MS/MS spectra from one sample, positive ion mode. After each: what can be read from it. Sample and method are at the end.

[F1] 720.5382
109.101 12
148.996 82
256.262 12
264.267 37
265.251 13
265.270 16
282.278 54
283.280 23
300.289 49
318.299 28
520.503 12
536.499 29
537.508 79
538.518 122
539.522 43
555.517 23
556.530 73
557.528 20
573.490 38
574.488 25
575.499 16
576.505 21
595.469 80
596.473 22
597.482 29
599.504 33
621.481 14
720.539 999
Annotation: Low-mass fragments fit 109.101 C8H13+. Retention time: 10.1 min.

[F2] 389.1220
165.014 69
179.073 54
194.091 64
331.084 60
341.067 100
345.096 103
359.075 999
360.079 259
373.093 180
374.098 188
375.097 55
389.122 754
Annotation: Reads as metal adduct ion. Retention time: 6.3 min.

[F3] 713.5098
107.085 82 C8H11+
109.099 70 C8H13+
123.116 85 C9H15+
135.116 89 C10H15+
149.129 76
183.038 69 C5H12O5P+
261.220 75 C18H29O+
262.251 725
263.251 137
272.260 82
280.264 110
282.277 89
317.246 92 C21H33O2+
327.289 115 C20H39O3+
516.478 194
534.491 155
536.504 476
537.508 172
554.513 96
571.470 540 C37H63O4+ loss of C3H11O4P
572.475 204
573.485 200 C37H65O4+ loss of C3H9O4P
575.504 504 C37H67O4+ loss of C3H7O4P
576.509 141
587.504 999 C38H67O4+ loss of C2H7O4P
588.508 406
589.509 84
599.505 179 C36H72O4P+ loss of C4H2O4
Annotation: Ion formula probably C40H74O8P+. Retention time: 10.0 min.
Structure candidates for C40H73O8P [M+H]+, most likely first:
CCC=CCC=CCC=CCCCCCCCC(=O)OC(COC(=O)CCCCCCCCCCCCCCCC)COP(=O)(O)OCC: 45%
none of these: 55%

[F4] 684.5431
109.101 57 C8H13+
147.117 26
169.026 36
183.041 27
233.225 33
236.236 31
239.234 42 C16H31O+
248.235 354 C17H30N+
249.242 40
250.251 101 C17H32N+
261.222 45 C18H29O+
262.252 999 C18H32N+
263.255 230
264.261 27
266.247 79 C17H32NO+
267.257 25
280.262 201 C18H34NO+
474.460 55 C32H60NO+
486.471 65
487.470 59 C30H63O4+ loss of C9H11NO4
504.476 198 C33H62NO2+ loss of C6H12O6
505.481 102
561.484 111 C36H65O4+ loss of C3H9NO4
562.501 28
573.487 285 C37H65O4+ loss of C2H9NO4
574.487 106
666.530 118 C39H72NO7+ loss of H2O
667.529 51
Annotation: Tentatively the lipid HexCer 33:2;O2 (C39H73NO8, [M+H]+). Retention time: 9.9 min.

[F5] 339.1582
131.048 32
147.042 142 C9H7O2+ loss of C12H16O2
159.043 63 C10H7O2+ loss of C11H16O2
175.038 23
203.033 999 C11H7O4+ loss of C10H16
204.036 103
Annotation: [M+H]+ of C21H22O4, probably Bergamottin, CC(C)=CCCC(C)=CCOc1c2ccoc2cc2oc(=O)ccc12. Retention time: 8.0 min.
Structure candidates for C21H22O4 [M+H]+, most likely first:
Bergamottin, CC(C)=CCCC(C)=CCOc1c2ccoc2cc2oc(=O)ccc12: 72%
none of these: 28%

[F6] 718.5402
95.084 31
123.116 47 C9H15+
135.115 31
137.130 44 C10H17+
148.996 999
149.134 29
167.008 42 C4H8O5P+
183.042 54
239.237 72 C16H31O+
263.235 38
313.271 27
337.270 34
443.251 42
461.272 33
467.252 114
551.325 43
573.486 146 C37H65O4+ loss of C2H12NO4P
574.495 53
575.504 965 C37H67O4+ loss of C2H10NO4P
576.507 212
577.514 58 C37H69O4+ loss of C2H8NO4P
595.468 262 C32H68O7P+ loss of C7H9NO
596.475 84 C35H67NO4P+ loss of C4H10O4
597.486 654 C32H70O7P+ loss of C7H7NO
598.489 63
613.487 27
615.488 41 C39H67O5+ loss of H10NO3P
618.465 26
Annotation: Ion formula C39H77NO8P+; adduct and structure open. Class: Glycerophospholipids. Retention time: 11.3 min.

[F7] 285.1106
129.066 24
157.064 86 C11H9O+ loss of C6H8O3
171.038 30
172.052 43
184.050 28
186.029 302
187.034 37
187.070 30
199.042 21
199.075 22
200.047 124
201.053 490 C12H9O3+ loss of C5H8O
202.022 51
202.056 52
215.068 106 C13H11O3+ loss of C4H6O
217.051 33
227.066 26
228.041 294
229.048 999 C13H9O4+ loss of C4H8
230.053 114
243.063 578 C14H11O4+ loss of C3H6
244.068 93
Annotation: [M+H]+ of C17H16O4; best candidate, uncertain: 4-methoxy-6-(2-methylbut-3-en-2-yl)furo[3,2-g]chromen-7-one, C=CC(C)(C)c1cc2c(OC)c3ccoc3cc2oc1=O. Class: Coumarins and derivatives. Retention time: 6.8 min.
Structure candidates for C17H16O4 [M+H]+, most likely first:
4-methoxy-6-(2-methylbut-3-en-2-yl)furo[3,2-g]chromen-7-one, C=CC(C)(C)c1cc2c(OC)c3ccoc3cc2oc1=O: 57%
none of these: 43%

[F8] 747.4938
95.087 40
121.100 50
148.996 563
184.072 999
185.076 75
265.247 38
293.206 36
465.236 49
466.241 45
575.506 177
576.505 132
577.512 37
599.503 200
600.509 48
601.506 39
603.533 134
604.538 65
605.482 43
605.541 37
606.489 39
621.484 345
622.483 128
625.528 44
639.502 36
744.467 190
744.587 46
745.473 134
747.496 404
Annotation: Ranked ion formulas (unconfirmed): C41H73NaO8P+ (94% of fragment height). Retention time: 9.2 min.

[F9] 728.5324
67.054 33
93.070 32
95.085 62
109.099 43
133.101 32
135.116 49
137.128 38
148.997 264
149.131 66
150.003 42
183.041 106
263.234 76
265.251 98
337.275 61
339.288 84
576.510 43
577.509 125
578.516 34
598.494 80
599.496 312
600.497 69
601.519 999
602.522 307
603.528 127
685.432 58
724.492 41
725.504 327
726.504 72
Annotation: Ranked ion formulas (unconfirmed): C40H74NO10+ (90% of fragment height). Retention time: 11.1 min.

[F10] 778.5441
121.100 20
135.116 27
149.132 24
173.131 20
184.072 999 C5H15NO4P+
185.074 54
261.220 84 C18H29O+
262.222 25
263.239 23
335.258 252
336.264 57
337.272 296 C21H37O3+
338.276 51
339.286 25
355.066 30
356.067 21
597.488 53 C39H65O4+ loss of C5H12NO4P
598.493 28
615.495 68
616.502 29
778.538 56 C44H77NO8P+ precursor
Annotation: Ion C44H77NO8P+, likely [M+H]+ of C44H76NO8P; structure open. This scan alone may not settle the call. Retention time: 10.4 min.

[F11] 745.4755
95.085 42 C7H11+
135.116 45 C10H15+
148.996 739 C2H7NaO4P+
167.005 32 C2H9NaO5P+
170.978 96
184.071 128
265.251 63
301.212 74
323.192 32
325.210 85
337.269 33
465.236 85
467.252 133
489.237 107
575.504 45 C37H67O4+ loss of C4H4NaO4P
597.484 45
599.501 79
601.518 328
602.523 119
603.539 32
619.473 124
621.480 77 C39H66NaO4+ loss of C2H5O4P
622.484 36
623.503 273
624.507 44
641.517 34
743.458 95
745.477 999 C41H71NaO8P+ precursor
Annotation: Ion formula probably C41H71NaO8P+. Another ion of the same compound would help confirm this. Retention time: 11.1 min.

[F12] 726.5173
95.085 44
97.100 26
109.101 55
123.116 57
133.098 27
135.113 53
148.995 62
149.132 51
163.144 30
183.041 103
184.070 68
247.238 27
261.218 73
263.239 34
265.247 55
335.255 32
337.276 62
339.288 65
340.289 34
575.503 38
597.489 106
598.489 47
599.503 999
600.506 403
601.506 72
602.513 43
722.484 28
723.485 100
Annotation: Low-mass fragments fit 149.132 C11H17+, 109.101 C8H13+. Ranked ion formulas (unconfirmed): C40H72NO10+ (92% of fragment height). Retention time: 9.1 min.

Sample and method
Source given for the study: food metagenome
Instrument: maXis
Material: bergamot
Extract: ethanol-water (19:1)
Food source: plant
Method: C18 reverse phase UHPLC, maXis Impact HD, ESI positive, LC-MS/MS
Title: GFOP - Food - Italy - Italy plate1
Repository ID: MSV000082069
